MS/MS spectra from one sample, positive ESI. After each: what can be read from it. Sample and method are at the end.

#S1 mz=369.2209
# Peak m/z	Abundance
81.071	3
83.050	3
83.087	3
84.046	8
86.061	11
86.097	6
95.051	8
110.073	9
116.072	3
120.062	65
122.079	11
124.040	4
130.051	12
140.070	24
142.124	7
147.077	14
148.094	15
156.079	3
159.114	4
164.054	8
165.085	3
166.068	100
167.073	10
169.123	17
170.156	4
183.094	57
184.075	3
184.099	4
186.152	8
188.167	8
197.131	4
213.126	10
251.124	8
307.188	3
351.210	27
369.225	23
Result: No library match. No confident formula. Precursor loses H2O to 351.210. Small ions: 169.123 C10H17O2+, 147.077 C5H11N2O3+. Eluted at 78 s.

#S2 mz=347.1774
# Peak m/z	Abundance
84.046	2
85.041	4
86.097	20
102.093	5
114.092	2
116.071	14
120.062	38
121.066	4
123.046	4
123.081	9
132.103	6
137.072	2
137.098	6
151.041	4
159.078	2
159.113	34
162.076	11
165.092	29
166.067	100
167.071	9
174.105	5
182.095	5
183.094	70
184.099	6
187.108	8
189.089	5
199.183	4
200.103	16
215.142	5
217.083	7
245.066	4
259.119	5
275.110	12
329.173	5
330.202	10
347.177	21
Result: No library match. No confident formula. Small ions: 123.081 C8H11O+, 116.071 C5H10NO2+, 86.097 C5H12N+. Possible markers: 86.097 (leucine or isoleucine immonium). Eluted at 80 s.

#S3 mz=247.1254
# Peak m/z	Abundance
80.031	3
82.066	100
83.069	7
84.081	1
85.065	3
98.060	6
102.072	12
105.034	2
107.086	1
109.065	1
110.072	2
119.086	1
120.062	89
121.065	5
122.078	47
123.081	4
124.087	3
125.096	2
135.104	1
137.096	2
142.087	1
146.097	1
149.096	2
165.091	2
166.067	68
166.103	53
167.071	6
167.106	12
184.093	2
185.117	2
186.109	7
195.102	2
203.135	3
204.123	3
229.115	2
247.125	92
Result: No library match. No confident formula. Small ions: 82.066 C5H8N+. Eluted at 82 s.

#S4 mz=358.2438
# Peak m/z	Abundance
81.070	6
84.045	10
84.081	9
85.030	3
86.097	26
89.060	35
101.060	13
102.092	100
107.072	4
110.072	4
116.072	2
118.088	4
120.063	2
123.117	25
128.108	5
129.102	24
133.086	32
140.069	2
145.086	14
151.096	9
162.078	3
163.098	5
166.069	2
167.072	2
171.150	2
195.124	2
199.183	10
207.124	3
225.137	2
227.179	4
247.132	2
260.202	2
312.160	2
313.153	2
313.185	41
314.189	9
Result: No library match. No confident formula. Precursor loses C2H7N to 313.185. Small ions: 123.117 C9H15+, 102.092 C5H12NO+, 101.060 C5H9O2+, 89.060 C4H9O2+, 86.097 C5H12N+, 84.081 C5H10N+, 84.045 C4H6NO+, 81.070 C6H9+. Possible markers: 89.060 (polyethylene glycol unit), 86.097 (leucine or isoleucine immonium). Eluted at 83 s.

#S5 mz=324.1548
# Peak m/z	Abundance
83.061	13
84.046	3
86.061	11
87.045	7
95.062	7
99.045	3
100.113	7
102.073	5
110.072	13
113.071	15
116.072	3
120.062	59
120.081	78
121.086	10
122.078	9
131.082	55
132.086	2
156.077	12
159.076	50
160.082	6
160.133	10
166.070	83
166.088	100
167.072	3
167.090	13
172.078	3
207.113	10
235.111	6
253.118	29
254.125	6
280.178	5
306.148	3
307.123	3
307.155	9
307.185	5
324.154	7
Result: Ion C15H22N3O5+, likely [M+H]+ of C15H21N3O5; structure open. Eluted at 84 s.
Annotated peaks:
  324.154 = precursor
  253.118 = C12H17N2O4+ (loss of C3H5NO)
  207.113 = C11H15N2O2+
  160.133 = C8H18NO2+
  159.076 = C6H11N2O3+
  156.077 = C6H10N3O2+
  131.082 = C5H11N2O2+
  120.081 = C8H10N+
  113.071 = C5H9N2O+
  110.072 = C5H8N3+
  86.061 = C4H8NO+
  83.061 = C4H7N2+

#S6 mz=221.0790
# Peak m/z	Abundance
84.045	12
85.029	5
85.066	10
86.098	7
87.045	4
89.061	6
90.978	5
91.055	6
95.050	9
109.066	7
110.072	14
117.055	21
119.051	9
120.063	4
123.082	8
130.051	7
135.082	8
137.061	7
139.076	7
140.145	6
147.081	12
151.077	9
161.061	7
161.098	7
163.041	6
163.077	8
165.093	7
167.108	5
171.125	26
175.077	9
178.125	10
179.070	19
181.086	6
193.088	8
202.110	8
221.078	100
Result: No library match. No confident formula. Small ions: 139.076 C8H11O2+, 117.055 C5H9O3+, 87.045 C4H7O2+, 85.029 C4H5O2+, 84.045 C4H6NO+. Possible markers: 84.045 (glutamate or glutamine fragment). Eluted at 84 s.

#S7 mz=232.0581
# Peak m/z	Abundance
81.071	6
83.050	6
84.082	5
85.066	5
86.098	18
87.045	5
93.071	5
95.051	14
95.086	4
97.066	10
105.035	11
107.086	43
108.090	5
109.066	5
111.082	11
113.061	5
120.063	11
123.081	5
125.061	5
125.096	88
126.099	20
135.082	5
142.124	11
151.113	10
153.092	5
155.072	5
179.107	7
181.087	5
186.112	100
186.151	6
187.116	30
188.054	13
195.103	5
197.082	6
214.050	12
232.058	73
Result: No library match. No confident formula. Small ions: 123.081 C8H11O+, 107.086 C8H11+. Eluted at 84 s.

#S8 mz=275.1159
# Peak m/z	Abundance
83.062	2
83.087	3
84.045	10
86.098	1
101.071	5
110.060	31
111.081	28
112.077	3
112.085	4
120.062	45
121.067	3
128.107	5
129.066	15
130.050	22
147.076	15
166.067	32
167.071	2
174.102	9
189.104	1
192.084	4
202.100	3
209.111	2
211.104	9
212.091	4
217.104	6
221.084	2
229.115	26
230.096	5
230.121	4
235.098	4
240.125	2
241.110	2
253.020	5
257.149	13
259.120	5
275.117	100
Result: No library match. No confident formula. Precursor loses CH3NO to 230.096. Small ions: 147.076 C5H11N2O3+, 130.050 C5H8NO3+, 129.066 C5H9N2O2+, 128.107 C7H14NO+, 111.081 C7H11O+, 110.060 C6H8NO+, 101.071 C4H9N2O+, 84.045 C4H6NO+. Possible markers: 84.045 (glutamate or glutamine fragment). Eluted at 85 s.

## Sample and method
Study organism: Homo sapiens
Mass spectrometer: Q Exactive
Preparation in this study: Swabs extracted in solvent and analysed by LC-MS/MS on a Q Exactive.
Material: car surface swab
Area: driver
Title: MS Group 3 through 3
Repository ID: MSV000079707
